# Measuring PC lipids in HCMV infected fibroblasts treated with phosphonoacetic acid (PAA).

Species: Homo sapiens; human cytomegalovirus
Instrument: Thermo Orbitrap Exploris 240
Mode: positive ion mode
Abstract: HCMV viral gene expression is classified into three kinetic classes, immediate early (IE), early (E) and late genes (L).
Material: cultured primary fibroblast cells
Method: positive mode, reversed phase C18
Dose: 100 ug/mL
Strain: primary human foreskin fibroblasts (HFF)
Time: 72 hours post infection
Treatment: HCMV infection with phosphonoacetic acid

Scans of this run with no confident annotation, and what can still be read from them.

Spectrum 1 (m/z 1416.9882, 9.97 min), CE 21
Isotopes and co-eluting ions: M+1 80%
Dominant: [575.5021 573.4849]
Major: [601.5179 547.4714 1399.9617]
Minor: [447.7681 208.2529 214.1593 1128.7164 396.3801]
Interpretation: Ion formula probably C77H144NO17P2+. Much of the strong signal is not assigned to this ion.

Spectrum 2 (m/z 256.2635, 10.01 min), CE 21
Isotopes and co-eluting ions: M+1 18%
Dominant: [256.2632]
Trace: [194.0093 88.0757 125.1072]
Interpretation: The ion is C16H34NO+. Possibly formed in the source.

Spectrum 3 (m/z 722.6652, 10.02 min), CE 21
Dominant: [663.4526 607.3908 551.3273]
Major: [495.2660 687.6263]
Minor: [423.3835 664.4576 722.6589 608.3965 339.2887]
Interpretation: Ion formula probably C45H88NO5+. The spectrum may be mixed.

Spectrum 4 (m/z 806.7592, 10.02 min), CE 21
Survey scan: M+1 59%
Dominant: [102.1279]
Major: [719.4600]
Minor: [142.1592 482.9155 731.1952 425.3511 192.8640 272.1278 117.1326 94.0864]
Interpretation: Unknown.

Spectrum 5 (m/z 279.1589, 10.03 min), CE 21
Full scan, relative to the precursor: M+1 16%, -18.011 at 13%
Dominant: [149.0233 [C8H5O3+]]
Major: [167.0338 [C8H7O4+]]
Trace: [71.0855 [C5H11+] 57.0699 [C4H9+] 279.1587 [C16H23O4+ precursor]]
Interpretation: Tentatively MEHP, CCCCC(CC)COC(=O)c1ccccc1C(=O)O (C16H22O4, [M+H]+). Class: Benzene and substituted derivatives. Confidence 0.67.
Structure candidates for C16H22O4 [M+H]+, most likely first: MEHP, CCCCC(CC)COC(=O)c1ccccc1C(=O)O (67%); Octyl hydrogen phthalate, CCCCCCCCOC(=O)c1ccccc1C(=O)O (4%); none of these (29%)

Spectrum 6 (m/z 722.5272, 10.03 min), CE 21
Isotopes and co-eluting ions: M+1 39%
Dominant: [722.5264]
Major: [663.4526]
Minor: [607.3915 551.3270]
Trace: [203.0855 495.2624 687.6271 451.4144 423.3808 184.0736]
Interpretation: Neutral losses: C3H9N to 663.4526.

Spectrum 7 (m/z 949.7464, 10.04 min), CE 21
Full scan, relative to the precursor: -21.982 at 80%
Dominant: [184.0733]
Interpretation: Probably PC 48:5, C56H102NO8P, as [M+H]+. What was isolated is the M+1 isotope of that ion. Confidence 0.71.

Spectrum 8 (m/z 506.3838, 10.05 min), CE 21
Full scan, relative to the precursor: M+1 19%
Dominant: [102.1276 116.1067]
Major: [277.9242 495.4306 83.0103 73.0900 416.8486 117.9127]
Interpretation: Ion formula probably C30H52NO5+. Much of the strong signal is not assigned to this ion.

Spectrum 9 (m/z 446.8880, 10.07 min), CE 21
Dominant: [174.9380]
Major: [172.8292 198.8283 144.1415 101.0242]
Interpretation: Likely inorganic or metal-containing ion. Confidence 0.65.

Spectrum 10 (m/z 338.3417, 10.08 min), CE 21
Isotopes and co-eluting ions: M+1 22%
Dominant: [338.3416 [C22H44NO+ precursor]]
Trace: [256.2634 [C16H34NO+ (C6H10 lost)] 321.3154 [C22H41O+ (NH3 lost)] 97.1010 [C7H13+] 109.1013 [C8H13+] 303.3049 [C22H39+ (H2O + NH3 lost)] 95.0854 [C7H11+]]
Interpretation: C22H44NO+; most likely C22H43NO as [M+H]+. No structure assigned. Confidence 0.74.
Structure candidates for C22H43NO [M+H]+, most likely first: N-cyclohexylhexadecanamide, CCCCCCCCCCCCCCCC(=O)NC1CCCCC1 (11%); none of these (89%)

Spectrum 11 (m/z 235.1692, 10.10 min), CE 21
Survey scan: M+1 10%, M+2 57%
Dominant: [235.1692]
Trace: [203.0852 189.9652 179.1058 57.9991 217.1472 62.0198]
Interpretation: Ion formula probably C15H23O2+. This scan alone may not settle the call.

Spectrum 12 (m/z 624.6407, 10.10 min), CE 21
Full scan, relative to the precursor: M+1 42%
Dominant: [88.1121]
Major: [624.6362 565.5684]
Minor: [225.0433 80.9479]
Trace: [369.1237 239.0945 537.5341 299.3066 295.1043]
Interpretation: Neutral losses: C3H9N to 565.5684.

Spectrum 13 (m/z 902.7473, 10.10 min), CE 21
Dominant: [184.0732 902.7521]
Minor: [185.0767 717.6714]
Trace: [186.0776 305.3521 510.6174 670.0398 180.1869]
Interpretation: A weak lead: PC 44:1, C52H102NO8P, [M+H]+. What was isolated is the M+2 isotope of that ion. Confidence 0.55.

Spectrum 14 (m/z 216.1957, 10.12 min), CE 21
Dominant: [184.1696 [C11H22NO+ (CH4O lost)] 198.1855 [C12H24NO+ (H2O lost)] 216.1957 [C12H26NO2+ precursor]]
Minor: [126.1277 [C8H16N+ (C4H10O2 lost)] 155.0701 109.9825 51.0033]
Trace: [53.9477 103.9183]
Interpretation: C12H26NO2+; most likely C12H25NO2 as [M+H]+. No structure assigned. Confidence 0.89.

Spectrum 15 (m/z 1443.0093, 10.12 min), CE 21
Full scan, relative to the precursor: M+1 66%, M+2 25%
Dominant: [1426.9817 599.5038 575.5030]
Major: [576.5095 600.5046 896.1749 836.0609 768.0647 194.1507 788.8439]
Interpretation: Ion formula probably C79H146NO17P2+. This scan alone may not settle the call. Much of the strong signal is not assigned to this ion.
